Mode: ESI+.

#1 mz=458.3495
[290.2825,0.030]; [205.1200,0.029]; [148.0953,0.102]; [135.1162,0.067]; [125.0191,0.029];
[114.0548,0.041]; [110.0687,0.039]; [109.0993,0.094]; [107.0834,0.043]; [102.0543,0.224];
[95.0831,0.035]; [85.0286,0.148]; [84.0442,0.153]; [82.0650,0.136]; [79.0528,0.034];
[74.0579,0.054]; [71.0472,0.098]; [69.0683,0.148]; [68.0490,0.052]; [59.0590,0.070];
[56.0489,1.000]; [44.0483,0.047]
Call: Composition C25H48NO6+; not identified further. A better scan would help confirm this. RT 447 s.

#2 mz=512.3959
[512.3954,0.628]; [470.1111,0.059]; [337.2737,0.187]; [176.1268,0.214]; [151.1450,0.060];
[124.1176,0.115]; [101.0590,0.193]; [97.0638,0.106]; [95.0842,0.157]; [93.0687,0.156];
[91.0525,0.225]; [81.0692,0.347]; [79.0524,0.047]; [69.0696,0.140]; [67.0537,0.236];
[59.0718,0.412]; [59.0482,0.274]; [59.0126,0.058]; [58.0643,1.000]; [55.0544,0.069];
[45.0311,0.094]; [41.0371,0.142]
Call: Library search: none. Candidate ion formulas, none certain: C29H54NO6+ 0.39. Fragments with one fitting formula: 81.0692 C6H9+, 59.0482 C3H7O+, 58.0643 C3H8N+. RT 461 s.

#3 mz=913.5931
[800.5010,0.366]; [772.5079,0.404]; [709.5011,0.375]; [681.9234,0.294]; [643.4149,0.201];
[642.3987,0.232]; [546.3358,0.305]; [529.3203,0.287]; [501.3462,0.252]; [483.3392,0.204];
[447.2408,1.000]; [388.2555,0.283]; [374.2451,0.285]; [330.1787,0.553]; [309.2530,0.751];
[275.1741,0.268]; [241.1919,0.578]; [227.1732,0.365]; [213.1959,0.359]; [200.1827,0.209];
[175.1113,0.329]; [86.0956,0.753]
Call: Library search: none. Formula: undetermined. Fragments with one fitting formula: 86.0956 C5H12N+. Commonly read as 86.0956 (leucine or isoleucine immonium), though other structures fit. RT 496 s.

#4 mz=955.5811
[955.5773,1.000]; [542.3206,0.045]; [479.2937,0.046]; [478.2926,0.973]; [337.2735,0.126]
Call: Tentatively the lipid LPE 18:2 (C23H44NO7P, [2M+H]+). This ion alone may not settle the call. RT 405 s.

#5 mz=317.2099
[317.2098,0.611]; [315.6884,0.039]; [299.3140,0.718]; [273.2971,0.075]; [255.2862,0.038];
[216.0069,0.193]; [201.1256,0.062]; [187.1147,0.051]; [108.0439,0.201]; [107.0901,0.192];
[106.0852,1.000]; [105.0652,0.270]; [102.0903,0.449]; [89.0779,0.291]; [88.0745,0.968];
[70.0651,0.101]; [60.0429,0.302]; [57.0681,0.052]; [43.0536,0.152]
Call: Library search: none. Formula: undetermined. Fragments with one fitting formula: 106.0852 C4H12NO2+, 88.0745 C4H10NO+, 43.0536 C3H7+. RT 418 s.

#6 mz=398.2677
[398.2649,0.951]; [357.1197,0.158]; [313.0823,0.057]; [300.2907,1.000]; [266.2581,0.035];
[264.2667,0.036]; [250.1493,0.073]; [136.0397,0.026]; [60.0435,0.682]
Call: Best ion formula, uncertain: C18H41NO6P+. A better scan would help confirm this. RT 376 s.

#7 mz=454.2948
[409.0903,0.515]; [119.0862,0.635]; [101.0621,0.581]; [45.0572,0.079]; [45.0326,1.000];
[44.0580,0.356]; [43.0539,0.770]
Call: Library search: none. Formula: undetermined. Fragments with one fitting formula: 45.0326 C2H5O+, 43.0539 C3H7+. RT 520 s.

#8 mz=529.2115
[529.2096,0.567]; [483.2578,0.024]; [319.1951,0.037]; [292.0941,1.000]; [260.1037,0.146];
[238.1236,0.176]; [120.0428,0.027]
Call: [M+Na]+ of C32H30N2O4; best candidate, uncertain: Asperphenamate, O=C(NC(COC(=O)C(Cc1ccccc1)NC(=O)c1ccccc1)Cc1ccccc1)c1ccccc1. RT 450 s.
Ranked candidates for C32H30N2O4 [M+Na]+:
- 0.67 Asperphenamate, O=C(NC(COC(=O)C(Cc1ccccc1)NC(=O)c1ccccc1)Cc1ccccc1)c1ccccc1
- 0.04 Aurantiamide benzoate, O=C(NC(Cc1ccccc1)C(=O)NC(COC(=O)c1ccccc1)Cc1ccccc1)c1ccccc1
- 0.29 something else

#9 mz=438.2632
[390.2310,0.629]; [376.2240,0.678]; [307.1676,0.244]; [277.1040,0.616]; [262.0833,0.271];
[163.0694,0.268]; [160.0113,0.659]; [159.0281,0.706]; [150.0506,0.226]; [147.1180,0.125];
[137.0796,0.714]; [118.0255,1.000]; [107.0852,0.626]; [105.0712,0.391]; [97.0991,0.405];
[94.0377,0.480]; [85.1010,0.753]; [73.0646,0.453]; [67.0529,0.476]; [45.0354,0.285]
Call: Best ion formula, uncertain: C25H37NNaO4+. This ion alone may not settle the call. RT 516 s.

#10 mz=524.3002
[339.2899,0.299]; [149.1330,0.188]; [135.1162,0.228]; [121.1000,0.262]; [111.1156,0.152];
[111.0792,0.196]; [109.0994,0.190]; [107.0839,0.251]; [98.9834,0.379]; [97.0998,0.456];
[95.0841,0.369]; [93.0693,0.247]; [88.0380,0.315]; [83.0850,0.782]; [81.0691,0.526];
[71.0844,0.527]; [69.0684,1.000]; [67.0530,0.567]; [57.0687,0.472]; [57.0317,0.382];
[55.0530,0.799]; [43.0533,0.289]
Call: Fragments: 83.0850 C6H11+, 69.0684 C5H9+, 55.0530 C4H7+. Best ion formula, uncertain: C24H47NO9P+. RT 413 s.

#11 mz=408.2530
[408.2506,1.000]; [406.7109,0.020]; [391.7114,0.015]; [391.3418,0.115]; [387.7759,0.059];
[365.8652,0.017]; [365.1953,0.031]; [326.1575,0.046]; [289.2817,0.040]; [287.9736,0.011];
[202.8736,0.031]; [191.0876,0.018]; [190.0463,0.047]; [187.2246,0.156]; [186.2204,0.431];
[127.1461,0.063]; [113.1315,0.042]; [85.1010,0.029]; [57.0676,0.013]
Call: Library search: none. Formula: undetermined. Fragments with one fitting formula: 113.1315 C8H17+, 85.1010 C6H13+. RT 497 s.

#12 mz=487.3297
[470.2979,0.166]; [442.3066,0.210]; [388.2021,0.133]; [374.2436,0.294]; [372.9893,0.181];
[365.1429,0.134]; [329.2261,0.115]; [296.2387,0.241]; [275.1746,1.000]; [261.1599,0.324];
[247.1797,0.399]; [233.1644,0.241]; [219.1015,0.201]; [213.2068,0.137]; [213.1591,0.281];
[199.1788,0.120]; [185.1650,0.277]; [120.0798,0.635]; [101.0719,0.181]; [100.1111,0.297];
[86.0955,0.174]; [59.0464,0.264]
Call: Fragment formulas: 275.1746 C16H23N2O2+, 120.0798 C8H10N+. Best ion formula, uncertain: C27H43N4O4+. RT 443 s.

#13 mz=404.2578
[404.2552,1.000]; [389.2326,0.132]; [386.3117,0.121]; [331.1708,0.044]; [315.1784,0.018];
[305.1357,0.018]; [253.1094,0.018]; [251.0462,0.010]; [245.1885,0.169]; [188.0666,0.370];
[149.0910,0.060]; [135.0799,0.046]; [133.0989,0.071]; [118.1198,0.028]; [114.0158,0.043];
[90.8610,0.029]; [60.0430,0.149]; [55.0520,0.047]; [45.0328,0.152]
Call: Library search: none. Formula: undetermined. Fragments with one fitting formula: 149.0910 C5H13N2O3+, 60.0430 C2H6NO+, 45.0328 C2H5O+. RT 498 s.

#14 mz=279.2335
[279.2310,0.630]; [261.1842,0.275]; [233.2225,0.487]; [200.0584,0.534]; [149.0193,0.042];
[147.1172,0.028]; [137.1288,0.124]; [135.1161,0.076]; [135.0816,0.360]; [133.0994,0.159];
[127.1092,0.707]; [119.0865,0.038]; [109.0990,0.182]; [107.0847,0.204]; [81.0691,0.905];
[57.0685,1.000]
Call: Best ion formula, uncertain: C18H31O2+. A better scan would help confirm this. RT 349 s.

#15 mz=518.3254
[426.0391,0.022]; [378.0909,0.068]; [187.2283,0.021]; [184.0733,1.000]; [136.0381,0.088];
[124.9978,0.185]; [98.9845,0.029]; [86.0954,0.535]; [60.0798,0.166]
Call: Fragments: 86.0954 C5H12N+, 60.0798 C3H10N+. Likely formula C26H48NO7P ([M+H]+, ion C26H49NO7P+). Class: Glycerophospholipids. RT 388 s.

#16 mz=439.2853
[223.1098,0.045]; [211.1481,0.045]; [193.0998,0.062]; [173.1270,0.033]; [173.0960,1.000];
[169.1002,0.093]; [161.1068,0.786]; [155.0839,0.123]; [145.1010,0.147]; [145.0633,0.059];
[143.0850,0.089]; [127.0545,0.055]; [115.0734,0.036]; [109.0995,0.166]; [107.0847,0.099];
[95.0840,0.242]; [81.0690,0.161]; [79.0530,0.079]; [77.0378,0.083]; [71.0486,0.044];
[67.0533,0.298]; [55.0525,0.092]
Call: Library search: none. Candidate ion formulas, none certain: C21H44O7P+ 0.55. Top candidate: [M+H]+ of C21H43O7P. Under C21H44O7P+: fragment formulas: 173.0960 C12H13O+, 109.0995 C8H13+, 95.0840 C7H11+, 67.0533 C5H7+. RT 437 s.

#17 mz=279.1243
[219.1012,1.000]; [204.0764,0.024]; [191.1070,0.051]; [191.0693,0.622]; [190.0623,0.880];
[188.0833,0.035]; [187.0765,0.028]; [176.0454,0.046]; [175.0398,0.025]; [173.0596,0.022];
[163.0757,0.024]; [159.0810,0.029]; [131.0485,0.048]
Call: Fragments: 219.1012 C13H15O3+, 191.0693 C11H11O3+, 131.0485 C9H7O+. Likely formula C15H18O5 ([M+H]+, ion C15H19O5+). RT 424 s.

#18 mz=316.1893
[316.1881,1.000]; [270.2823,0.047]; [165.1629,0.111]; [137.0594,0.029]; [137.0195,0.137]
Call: Main product ions: 165.1629 C12H21+, 137.0594 C8H9O2+, 137.0195 C5H6NaO3+. Best ion formula, uncertain: C17H27NNaO3+. RT 372 s.
Ranked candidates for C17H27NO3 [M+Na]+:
- 0.30 Nordihydrocapsaicin, COc1cc(CNC(=O)CCCCCC(C)C)ccc1O
- 0.70 something else

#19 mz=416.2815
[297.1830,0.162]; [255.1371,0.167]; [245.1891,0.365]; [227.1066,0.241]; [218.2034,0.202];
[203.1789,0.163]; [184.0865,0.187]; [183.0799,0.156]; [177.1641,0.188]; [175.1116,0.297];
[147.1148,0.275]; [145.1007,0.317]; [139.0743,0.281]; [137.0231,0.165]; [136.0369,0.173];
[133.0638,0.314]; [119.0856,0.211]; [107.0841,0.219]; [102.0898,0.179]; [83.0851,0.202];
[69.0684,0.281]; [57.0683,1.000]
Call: Main product ions: 245.1891 C17H25O+, 175.1116 C12H15O+, 145.1007 C11H13+, 133.0638 C9H9O+. Best ion formula, uncertain: C25H38NO4+. RT 518 s.

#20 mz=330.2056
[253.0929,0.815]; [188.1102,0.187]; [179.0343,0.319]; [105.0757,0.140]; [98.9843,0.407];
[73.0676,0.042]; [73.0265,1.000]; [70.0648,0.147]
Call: Composition C18H29NNaO3+; not identified further. This ion alone may not settle the call. RT 397 s.

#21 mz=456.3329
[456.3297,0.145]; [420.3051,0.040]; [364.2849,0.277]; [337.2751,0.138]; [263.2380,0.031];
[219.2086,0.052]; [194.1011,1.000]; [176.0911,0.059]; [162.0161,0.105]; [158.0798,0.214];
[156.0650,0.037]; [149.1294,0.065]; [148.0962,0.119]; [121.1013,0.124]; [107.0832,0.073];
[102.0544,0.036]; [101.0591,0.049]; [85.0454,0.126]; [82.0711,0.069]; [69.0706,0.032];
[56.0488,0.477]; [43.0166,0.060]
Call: Fragment formulas: 194.1011 C7H16NO5+, 56.0488 C3H6N+. Likely formula C25H45NO6 ([M+H]+, ion C25H46NO6+). RT 425 s.

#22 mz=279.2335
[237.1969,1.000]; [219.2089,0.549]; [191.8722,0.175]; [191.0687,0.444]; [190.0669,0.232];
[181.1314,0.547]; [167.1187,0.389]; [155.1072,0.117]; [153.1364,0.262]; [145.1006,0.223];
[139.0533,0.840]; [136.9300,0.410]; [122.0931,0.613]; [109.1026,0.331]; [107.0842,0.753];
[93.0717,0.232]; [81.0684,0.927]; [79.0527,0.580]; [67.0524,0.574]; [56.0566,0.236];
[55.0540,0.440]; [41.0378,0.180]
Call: Fragments: 219.2089 C16H27+, 145.1006 C11H13+, 107.0842 C8H11+, 81.0684 C6H9+, 79.0527 C6H7+, 55.0540 C4H7+. Likely formula C18H30O2 ([M+H]+, ion C18H31O2+). Much of the strong signal is not assigned to this ion. RT 441 s.

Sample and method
Sample origin: Aspergillus parvulus
Mass spectrometer: 6545 Q-TOF LC/MS
Sample metadata: strain: IBT 22039; medium: malt extract autolysate agar (Oxoid); setting: agar plate screening
Dataset: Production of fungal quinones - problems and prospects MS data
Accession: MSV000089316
